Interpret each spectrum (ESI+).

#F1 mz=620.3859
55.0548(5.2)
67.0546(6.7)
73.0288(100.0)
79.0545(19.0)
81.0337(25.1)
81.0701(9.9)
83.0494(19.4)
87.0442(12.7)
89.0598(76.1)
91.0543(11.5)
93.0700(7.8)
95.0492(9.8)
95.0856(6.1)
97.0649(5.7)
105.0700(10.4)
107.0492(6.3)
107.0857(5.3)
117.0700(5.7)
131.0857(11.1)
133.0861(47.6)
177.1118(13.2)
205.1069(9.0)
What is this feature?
C27H58NO14+; most likely C27H54O14 as [M+NH4]+. No structure assigned. A better scan would help confirm this. Confidence 0.74. RT = 3.2 min.
Candidates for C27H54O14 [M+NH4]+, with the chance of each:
  CCOC(=O)CCOCCOCCOCCOCCOCCOCCOCCOCCOCCOCCOCCO: 0.37
  other: 0.63
Assigned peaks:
  205.1069 C9H17O5+
  117.0700 C9H9+
  107.0857 C8H11+
  107.0492 C7H7O+
  105.0700 C8H9+
  97.0649 C6H9O+
  95.0856 C7H11+
  95.0492 C6H7O+
  93.0700 C7H9+
  91.0543 C7H7+
  89.0598 C4H9O2+
  87.0442 C4H7O2+
  83.0494 C5H7O+
  81.0701 C6H9+
  81.0337 C5H5O+
  79.0545 C6H7+
  73.0288 C3H5O2+
  67.0546 C5H7+
  55.0548 C4H7+

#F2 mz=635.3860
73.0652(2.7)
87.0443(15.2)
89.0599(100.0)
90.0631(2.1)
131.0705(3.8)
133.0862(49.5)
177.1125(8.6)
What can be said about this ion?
[M+H]+ of C28H58O15; probably HO-PEG14-OH, OCCOCCOCCOCCOCCOCCOCCOCCOCCOCCOCCOCCOCCOCCO or a near isomer. Class: Organooxygen compounds. Confidence 0.81. RT = 3.1 min.
Candidates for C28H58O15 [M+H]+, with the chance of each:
  HO-PEG14-OH, OCCOCCOCCOCCOCCOCCOCCOCCOCCOCCOCCOCCOCCOCCO: 0.42
  other: 0.58
Assigned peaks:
  89.0599 C4H9O2+
  87.0443 C4H7O2+

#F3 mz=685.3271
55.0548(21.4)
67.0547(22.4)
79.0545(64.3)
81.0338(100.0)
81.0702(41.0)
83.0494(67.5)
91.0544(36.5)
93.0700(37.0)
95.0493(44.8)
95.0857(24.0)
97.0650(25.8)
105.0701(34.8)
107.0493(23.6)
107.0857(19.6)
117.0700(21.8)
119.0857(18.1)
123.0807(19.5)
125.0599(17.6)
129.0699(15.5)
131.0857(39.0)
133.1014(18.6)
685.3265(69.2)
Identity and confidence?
Tentative formulas, best first: C30H53O17+ (score 0.83, explains 96%). If right, neutral C30H52O17, [M+H]+. Assuming C30H53O17+: main product ions: 129.0699 C10H9+, 125.0599 C7H9O2+, 123.0807 C8H11O+, 119.0857 C9H11+, 117.0700 C9H9+, 107.0857 C8H11+, 107.0493 C7H7O+, 105.0701 C8H9+, 97.0650 C6H9O+, 95.0857 C7H11+, 95.0493 C6H7O+, 93.0700 C7H9+, 91.0544 C7H7+, 83.0494 C5H7O+, 81.0702 C6H9+, 81.0338 C5H5O+, 79.0545 C6H7+, 67.0547 C5H7+, 55.0548 C4H7+. RT = 3.2 min

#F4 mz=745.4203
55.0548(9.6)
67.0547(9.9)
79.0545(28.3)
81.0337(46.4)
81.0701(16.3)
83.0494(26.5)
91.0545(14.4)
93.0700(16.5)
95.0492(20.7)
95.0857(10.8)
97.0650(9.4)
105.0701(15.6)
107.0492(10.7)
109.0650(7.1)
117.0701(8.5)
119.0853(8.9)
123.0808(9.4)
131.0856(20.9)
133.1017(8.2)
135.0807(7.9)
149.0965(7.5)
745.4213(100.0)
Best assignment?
[M+Na]+ of C32H66O17, probably HO-PEG16-OH, OCCOCCOCCOCCOCCOCCOCCOCCOCCOCCOCCOCCOCCOCCOCCOCCO. Class: Organooxygen compounds. Another ion of the same compound would help confirm this. Confidence 0.75. RT = 3.2 min.
Assigned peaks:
  745.4213 precursor
  149.0965 C10H13O+
  135.0807 C9H11O+
  123.0808 C8H11O+
  119.0853 C9H11+
  117.0701 C9H9+
  109.0650 C7H9O+
  107.0492 C7H7O+
  105.0701 C8H9+
  97.0650 C6H9O+
  95.0857 C7H11+
  95.0492 C6H7O+
  93.0700 C7H9+
  91.0545 C7H7+
  83.0494 C5H7O+
  81.0701 C6H9+
  81.0337 C5H5O+
  79.0545 C6H7+
  67.0547 C5H7+
  55.0548 C4H7+

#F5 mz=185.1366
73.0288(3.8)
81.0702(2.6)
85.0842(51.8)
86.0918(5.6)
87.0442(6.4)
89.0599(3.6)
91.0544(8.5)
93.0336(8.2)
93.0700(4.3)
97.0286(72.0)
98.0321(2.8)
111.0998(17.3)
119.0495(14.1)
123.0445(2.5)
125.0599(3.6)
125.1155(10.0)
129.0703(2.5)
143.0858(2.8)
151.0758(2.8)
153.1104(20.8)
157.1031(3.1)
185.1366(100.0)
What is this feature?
Ion formula probably C10H18NO2+. What was isolated is the M+1 isotope of that ion. RT = 3.1 min

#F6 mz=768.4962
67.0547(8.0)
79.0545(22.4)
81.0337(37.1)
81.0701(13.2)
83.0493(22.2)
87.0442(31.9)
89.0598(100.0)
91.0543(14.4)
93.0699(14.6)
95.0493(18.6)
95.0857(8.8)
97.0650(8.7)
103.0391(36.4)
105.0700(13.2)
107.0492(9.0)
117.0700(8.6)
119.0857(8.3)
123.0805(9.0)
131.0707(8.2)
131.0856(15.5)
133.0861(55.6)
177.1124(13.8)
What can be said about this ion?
C34H74NO17+; most likely C34H70O17 as [M+NH4]+. No structure assigned. Class: Organooxygen compounds. A better scan would help confirm this. Confidence 0.77. RT = 3.2 min.
Candidates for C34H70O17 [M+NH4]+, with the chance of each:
  CCOCCOCCOCCOCCOCCOCCOCCOCCOCCOCCOCCOCCOCCOCCOCCOCCO (in silico): 0.10
  other: 0.90
Assigned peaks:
  131.0707 C6H11O3+
  123.0805 C8H11O+
  119.0857 C9H11+
  117.0700 C9H9+
  107.0492 C7H7O+
  105.0700 C8H9+
  103.0391 C4H7O3+
  97.0650 C6H9O+
  95.0857 C7H11+
  95.0493 C6H7O+
  93.0699 C7H9+
  91.0543 C7H7+
  89.0598 C4H9O2+
  87.0442 C4H7O2+
  83.0493 C5H7O+
  81.0701 C6H9+
  81.0337 C5H5O+
  79.0545 C6H7+
  67.0547 C5H7+

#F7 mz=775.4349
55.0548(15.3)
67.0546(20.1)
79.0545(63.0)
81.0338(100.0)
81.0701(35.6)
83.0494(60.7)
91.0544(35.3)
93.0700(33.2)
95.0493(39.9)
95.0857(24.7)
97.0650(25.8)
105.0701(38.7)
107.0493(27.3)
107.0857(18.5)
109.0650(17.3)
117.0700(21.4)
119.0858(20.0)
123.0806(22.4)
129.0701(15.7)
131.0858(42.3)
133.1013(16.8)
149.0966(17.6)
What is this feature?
Low-mass fragments fit 149.0966 C10H13O+, 129.0701 C10H9+, 123.0806 C8H11O+, 119.0858 C9H11+, 117.0700 C9H9+, 109.0650 C7H9O+, 107.0857 C8H11+, 107.0493 C7H7O+, 105.0701 C8H9+, 97.0650 C6H9O+, 95.0857 C7H11+, 95.0493 C6H7O+, 93.0700 C7H9+, 91.0544 C7H7+, 83.0494 C5H7O+, 81.0701 C6H9+, 81.0338 C5H5O+, 79.0545 C6H7+, 67.0546 C5H7+. Commonly read as 91.0544 (benzyl or tropylium), though other structures fit. RT = 3.3 min

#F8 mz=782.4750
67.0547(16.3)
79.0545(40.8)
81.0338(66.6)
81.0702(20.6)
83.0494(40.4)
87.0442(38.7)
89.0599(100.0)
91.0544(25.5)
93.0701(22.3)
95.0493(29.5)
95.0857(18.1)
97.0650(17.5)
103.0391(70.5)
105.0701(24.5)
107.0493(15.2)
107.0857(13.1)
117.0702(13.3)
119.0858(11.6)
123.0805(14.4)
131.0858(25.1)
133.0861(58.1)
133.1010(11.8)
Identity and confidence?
Low-mass fragments fit 123.0805 C8H11O+, 119.0858 C9H11+, 117.0702 C9H9+, 107.0857 C8H11+, 107.0493 C7H7O+, 105.0701 C8H9+, 103.0391 C4H7O3+, 97.0650 C6H9O+, 95.0857 C7H11+, 95.0493 C6H7O+, 93.0701 C7H9+, 91.0544 C7H7+, 89.0599 C4H9O2+, 87.0442 C4H7O2+, 83.0494 C5H7O+, 81.0702 C6H9+, 81.0338 C5H5O+, 79.0545 C6H7+, 67.0547 C5H7+. Commonly read as 91.0544 (benzyl or tropylium), 89.0599 (polyethylene glycol unit), though other structures fit. RT = 3.3 min

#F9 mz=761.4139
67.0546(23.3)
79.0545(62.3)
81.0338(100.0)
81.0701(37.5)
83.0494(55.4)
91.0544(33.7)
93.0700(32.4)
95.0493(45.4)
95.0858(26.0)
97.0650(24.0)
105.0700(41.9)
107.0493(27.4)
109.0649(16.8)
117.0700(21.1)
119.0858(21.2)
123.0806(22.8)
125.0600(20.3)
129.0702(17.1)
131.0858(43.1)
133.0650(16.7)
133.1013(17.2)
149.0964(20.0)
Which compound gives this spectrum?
Low-mass fragments fit 149.0964 C10H13O+, 129.0702 C10H9+, 125.0600 C7H9O2+, 123.0806 C8H11O+, 119.0858 C9H11+, 117.0700 C9H9+, 109.0649 C7H9O+, 107.0493 C7H7O+, 105.0700 C8H9+, 97.0650 C6H9O+, 95.0858 C7H11+, 95.0493 C6H7O+, 93.0700 C7H9+, 91.0544 C7H7+, 83.0494 C5H7O+, 81.0701 C6H9+, 81.0338 C5H5O+, 79.0545 C6H7+, 67.0546 C5H7+. Commonly read as 91.0544 (benzyl or tropylium), though other structures fit. RT = 3.1 min

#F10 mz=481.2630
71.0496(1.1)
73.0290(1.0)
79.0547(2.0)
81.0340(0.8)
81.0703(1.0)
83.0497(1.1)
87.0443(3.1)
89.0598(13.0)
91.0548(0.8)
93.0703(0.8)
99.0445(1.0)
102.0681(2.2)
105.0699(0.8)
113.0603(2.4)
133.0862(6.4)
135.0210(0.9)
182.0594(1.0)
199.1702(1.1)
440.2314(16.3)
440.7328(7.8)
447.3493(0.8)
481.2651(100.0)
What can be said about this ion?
Low-mass fragments fit 105.0699 C8H9+, 99.0445 C5H7O2+, 91.0548 C7H7+, 89.0598 C4H9O2+, 87.0443 C4H7O2+, 83.0497 C5H7O+, 81.0703 C6H9+, 79.0547 C6H7+, 71.0496 C4H7O+. Commonly read as 89.0598 (polyethylene glycol unit), though other structures fit. RT = 3.1 min

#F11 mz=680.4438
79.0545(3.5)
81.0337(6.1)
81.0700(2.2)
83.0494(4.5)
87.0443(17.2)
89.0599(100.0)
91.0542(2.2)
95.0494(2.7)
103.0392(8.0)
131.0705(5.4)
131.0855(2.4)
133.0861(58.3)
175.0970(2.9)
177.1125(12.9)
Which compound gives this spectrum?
C30H66NO15+; most likely C30H62O15 as [M+NH4]+. No structure assigned. Class: Organooxygen compounds. Confidence 0.86. RT = 3.1 min.
Candidates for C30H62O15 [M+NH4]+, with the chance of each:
  CCOCCOCCOCCOCCOCCOCCOCCOCCOCCOCCOCCOCCOCCOCCO: 0.43
  OCCOCCOCCOCCOCCOCCOCCCCOCCOCCOCCOCCOCCOCCOCCO: 0.17
  other: 0.40
Assigned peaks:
  131.0705 C6H11O3+
  103.0392 C4H7O3+
  89.0599 C4H9O2+
  87.0443 C4H7O2+
  83.0494 C5H7O+
  81.0337 C5H5O+

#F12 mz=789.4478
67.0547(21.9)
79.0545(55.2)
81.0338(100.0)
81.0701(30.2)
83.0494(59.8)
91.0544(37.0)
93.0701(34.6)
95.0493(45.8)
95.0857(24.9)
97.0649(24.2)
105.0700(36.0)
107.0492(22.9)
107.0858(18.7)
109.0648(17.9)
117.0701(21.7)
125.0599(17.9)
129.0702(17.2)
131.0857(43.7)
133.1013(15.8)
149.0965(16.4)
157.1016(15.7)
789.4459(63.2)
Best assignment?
Tentatively HO-PEG17-OH, OCCOCCOCCOCCOCCOCCOCCOCCOCCOCCOCCOCCOCCOCCOCCOCCOCCO (C34H70O18, [M+Na]+). Another ion of the same compound would help confirm this. Confidence 0.66. RT = 3.3 min.
Assigned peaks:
  789.4459 precursor
  157.1016 C12H13+
  149.0965 C10H13O+
  129.0702 C10H9+
  125.0599 C7H9O2+
  117.0701 C9H9+
  109.0648 C7H9O+
  107.0858 C8H11+
  107.0492 C7H7O+
  105.0700 C8H9+
  97.0649 C6H9O+
  95.0857 C7H11+
  95.0493 C6H7O+
  93.0701 C7H9+
  91.0544 C7H7+
  83.0494 C5H7O+
  81.0701 C6H9+
  81.0338 C5H5O+
  79.0545 C6H7+
  67.0547 C5H7+

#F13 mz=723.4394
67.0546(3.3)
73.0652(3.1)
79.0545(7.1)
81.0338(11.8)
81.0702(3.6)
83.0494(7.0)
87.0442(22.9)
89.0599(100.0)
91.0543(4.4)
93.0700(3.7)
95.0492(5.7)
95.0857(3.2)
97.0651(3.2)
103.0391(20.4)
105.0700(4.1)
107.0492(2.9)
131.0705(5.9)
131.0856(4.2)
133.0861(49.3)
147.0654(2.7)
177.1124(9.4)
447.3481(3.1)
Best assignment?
[M+H]+ of C32H66O17; probably HO-PEG16-OH, OCCOCCOCCOCCOCCOCCOCCOCCOCCOCCOCCOCCOCCOCCOCCOCCO or a near isomer. Class: Organooxygen compounds. Confidence 0.90. RT = 3.2 min.
Candidates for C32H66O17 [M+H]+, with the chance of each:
  HO-PEG16-OH, OCCOCCOCCOCCOCCOCCOCCOCCOCCOCCOCCOCCOCCOCCOCCOCCO: 0.45
  other: 0.55
Assigned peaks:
  131.0705 C6H11O3+
  105.0700 C8H9+
  103.0391 C4H7O3+
  95.0492 C6H7O+
  91.0543 C7H7+
  89.0599 C4H9O2+
  87.0442 C4H7O2+
  83.0494 C5H7O+
  81.0338 C5H5O+
  79.0545 C6H7+

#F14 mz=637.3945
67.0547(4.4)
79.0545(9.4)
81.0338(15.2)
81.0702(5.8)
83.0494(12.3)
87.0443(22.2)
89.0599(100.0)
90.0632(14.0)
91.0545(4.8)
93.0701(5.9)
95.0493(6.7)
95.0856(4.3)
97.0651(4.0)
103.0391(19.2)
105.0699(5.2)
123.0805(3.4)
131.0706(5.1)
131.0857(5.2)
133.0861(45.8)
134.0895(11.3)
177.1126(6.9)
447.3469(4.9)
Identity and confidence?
Tentative formulas, best first: C35H57O10+ (score 0.72, explains 90%). Assuming C35H57O10+: fragment formulas: 447.3469 C28H47O4+, 131.0706 C6H11O3+, 105.0699 C8H9+, 103.0391 C4H7O3+, 95.0856 C7H11+, 95.0493 C6H7O+, 93.0701 C7H9+, 91.0545 C7H7+, 87.0443 C4H7O2+, 83.0494 C5H7O+, 81.0702 C6H9+, 81.0338 C5H5O+, 79.0545 C6H7+, 67.0547 C5H7+. RT = 3.1 min

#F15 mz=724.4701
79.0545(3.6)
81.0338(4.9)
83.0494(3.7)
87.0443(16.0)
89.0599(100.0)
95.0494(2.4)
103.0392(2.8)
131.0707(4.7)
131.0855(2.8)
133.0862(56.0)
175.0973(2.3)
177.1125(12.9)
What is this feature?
Ion formula probably C32H70NO16+. Confidence 0.51. RT = 3.2 min.
Candidates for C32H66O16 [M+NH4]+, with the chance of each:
  OCCOCCOCCOCCOCCOCCOCCOCCCCOCCOCCOCCOCCOCCOCCOCCO (in silico): 0.08
  CCOCCOCCOCCOCCOCCOCCOCCOCCOCCOCCOCCOCCOCCOCCOCCO: 0.07
  other: 0.85
Assigned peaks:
  131.0707 C6H11O3+
  89.0599 C4H9O2+
  87.0443 C4H7O2+
  81.0338 C5H5O+

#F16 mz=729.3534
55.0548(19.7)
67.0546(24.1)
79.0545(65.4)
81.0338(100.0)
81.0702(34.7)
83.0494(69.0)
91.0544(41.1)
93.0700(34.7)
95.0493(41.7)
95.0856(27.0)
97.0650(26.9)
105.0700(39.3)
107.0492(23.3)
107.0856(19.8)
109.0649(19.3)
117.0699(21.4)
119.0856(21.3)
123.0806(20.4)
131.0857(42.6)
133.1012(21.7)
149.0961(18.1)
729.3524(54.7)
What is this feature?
Tentative formulas, best first: C32H57O18+ (score 0.88, explains 96%). If right, neutral C32H56O18, [M+H]+. Assuming C32H57O18+: assigned ions: 149.0961 C10H13O+, 123.0806 C8H11O+, 119.0856 C9H11+, 117.0699 C9H9+, 109.0649 C7H9O+, 107.0856 C8H11+, 107.0492 C7H7O+, 105.0700 C8H9+, 97.0650 C6H9O+, 95.0856 C7H11+, 95.0493 C6H7O+, 93.0700 C7H9+, 91.0544 C7H7+, 83.0494 C5H7O+, 81.0702 C6H9+, 81.0338 C5H5O+, 79.0545 C6H7+, 67.0546 C5H7+, 55.0548 C4H7+. RT = 3.2 min

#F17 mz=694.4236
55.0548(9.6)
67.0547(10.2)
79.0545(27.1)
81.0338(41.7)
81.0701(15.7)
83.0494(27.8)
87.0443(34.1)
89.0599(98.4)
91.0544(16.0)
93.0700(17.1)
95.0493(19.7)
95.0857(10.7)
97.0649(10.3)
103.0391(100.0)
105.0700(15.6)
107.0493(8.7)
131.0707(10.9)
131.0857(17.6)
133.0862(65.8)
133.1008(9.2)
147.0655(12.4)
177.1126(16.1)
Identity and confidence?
Ion formula probably C30H64NO16+. Confidence 0.60. RT = 3.1 min.
Assigned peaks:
  147.0655 C6H11O4+
  131.0707 C6H11O3+
  107.0493 C7H7O+
  105.0700 C8H9+
  103.0391 C4H7O3+
  97.0649 C6H9O+
  95.0857 C7H11+
  95.0493 C6H7O+
  93.0700 C7H9+
  91.0544 C7H7+
  89.0599 C4H9O2+
  87.0443 C4H7O2+
  83.0494 C5H7O+
  81.0701 C6H9+
  81.0338 C5H5O+
  79.0545 C6H7+
  67.0547 C5H7+
  55.0548 C4H7+

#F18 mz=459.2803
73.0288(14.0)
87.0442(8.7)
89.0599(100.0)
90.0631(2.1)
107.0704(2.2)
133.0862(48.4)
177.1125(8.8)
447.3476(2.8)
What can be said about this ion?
Tentatively decaethylene glycol, OCCOCCOCCOCCOCCOCCOCCOCCOCCOCCO (C20H42O11, [M+H]+). Class: Organooxygen compounds. Confidence 0.58. RT = 3.3 min.
Candidates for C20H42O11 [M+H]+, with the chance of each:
  decaethylene glycol, OCCOCCOCCOCCOCCOCCOCCOCCOCCOCCO: 0.58
  other: 0.42
Assigned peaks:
  89.0599 C4H9O2+
  87.0442 C4H7O2+
  73.0288 C3H5O2+

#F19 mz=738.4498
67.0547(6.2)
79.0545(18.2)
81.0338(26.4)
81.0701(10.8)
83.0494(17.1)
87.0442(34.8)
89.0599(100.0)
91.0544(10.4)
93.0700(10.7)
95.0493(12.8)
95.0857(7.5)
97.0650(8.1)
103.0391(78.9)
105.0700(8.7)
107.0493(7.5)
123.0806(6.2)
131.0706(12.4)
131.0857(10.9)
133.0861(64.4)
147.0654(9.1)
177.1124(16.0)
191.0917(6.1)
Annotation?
Low-mass fragments fit 147.0654 C6H11O4+, 131.0706 C6H11O3+, 123.0806 C8H11O+, 107.0493 C7H7O+, 105.0700 C8H9+, 103.0391 C4H7O3+, 97.0650 C6H9O+, 95.0857 C7H11+, 95.0493 C6H7O+, 93.0700 C7H9+, 91.0544 C7H7+, 89.0599 C4H9O2+, 87.0442 C4H7O2+, 83.0494 C5H7O+, 81.0701 C6H9+, 81.0338 C5H5O+, 79.0545 C6H7+, 67.0547 C5H7+. Commonly read as 89.0599 (polyethylene glycol unit), though other structures fit. RT = 3.2 min

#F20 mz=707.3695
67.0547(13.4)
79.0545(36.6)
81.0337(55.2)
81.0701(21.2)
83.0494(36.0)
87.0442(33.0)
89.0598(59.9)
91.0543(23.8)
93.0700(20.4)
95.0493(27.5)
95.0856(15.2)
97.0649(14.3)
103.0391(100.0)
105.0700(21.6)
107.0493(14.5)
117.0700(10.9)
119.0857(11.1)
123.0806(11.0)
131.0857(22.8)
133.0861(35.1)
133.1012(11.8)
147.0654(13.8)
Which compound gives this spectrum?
Tentative formulas, best first: C30H59O18+ (score 0.64, explains 100%). If right, neutral C30H58O18, [M+H]+. Assuming C30H59O18+: fragments: 147.0654 C6H11O4+, 123.0806 C8H11O+, 119.0857 C9H11+, 117.0700 C9H9+, 107.0493 C7H7O+, 105.0700 C8H9+, 103.0391 C4H7O3+, 97.0649 C6H9O+, 95.0856 C7H11+, 95.0493 C6H7O+, 93.0700 C7H9+, 91.0543 C7H7+, 89.0598 C4H9O2+, 87.0442 C4H7O2+, 83.0494 C5H7O+, 81.0701 C6H9+, 81.0337 C5H5O+, 79.0545 C6H7+, 67.0547 C5H7+. RT = 3.2 min

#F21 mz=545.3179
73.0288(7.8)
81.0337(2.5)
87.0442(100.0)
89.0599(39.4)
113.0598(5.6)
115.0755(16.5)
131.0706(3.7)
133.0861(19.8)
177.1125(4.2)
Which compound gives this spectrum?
Ion formula probably C24H49O13+. Confidence 0.83. RT = 3.3 min.
Assigned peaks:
  115.0755 C6H11O2+
  113.0598 C6H9O2+
  89.0599 C4H9O2+
  87.0442 C4H7O2+
  73.0288 C3H5O2+

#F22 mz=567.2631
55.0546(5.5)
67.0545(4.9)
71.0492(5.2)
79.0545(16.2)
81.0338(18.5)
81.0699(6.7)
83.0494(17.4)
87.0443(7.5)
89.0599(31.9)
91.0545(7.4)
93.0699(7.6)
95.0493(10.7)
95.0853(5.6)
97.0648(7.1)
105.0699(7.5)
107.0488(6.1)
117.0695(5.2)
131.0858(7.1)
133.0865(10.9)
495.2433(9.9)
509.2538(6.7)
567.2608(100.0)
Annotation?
Tentative formulas, best first: C25H43O14+ (score 0.30, explains 92%). Low-mass fragments fit 107.0488 C7H7O+, 105.0699 C8H9+, 97.0648 C6H9O+, 95.0853 C7H11+, 95.0493 C6H7O+, 93.0699 C7H9+, 91.0545 C7H7+, 89.0599 C4H9O2+, 87.0443 C4H7O2+, 83.0494 C5H7O+, 81.0699 C6H9+, 81.0338 C5H5O+, 79.0545 C6H7+, 71.0492 C4H7O+, 67.0545 C5H7+, 55.0546 C4H7+. Commonly read as 91.0545 (benzyl or tropylium), 89.0599 (polyethylene glycol unit), though other structures fit. RT = 3.2 min

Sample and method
MS platform: Q Exactive
Study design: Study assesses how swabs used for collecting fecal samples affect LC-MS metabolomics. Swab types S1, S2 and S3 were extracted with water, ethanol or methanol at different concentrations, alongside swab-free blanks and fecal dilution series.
Method: C18 RP-UHPLC Q Exactive positive
Run type: blank
Title: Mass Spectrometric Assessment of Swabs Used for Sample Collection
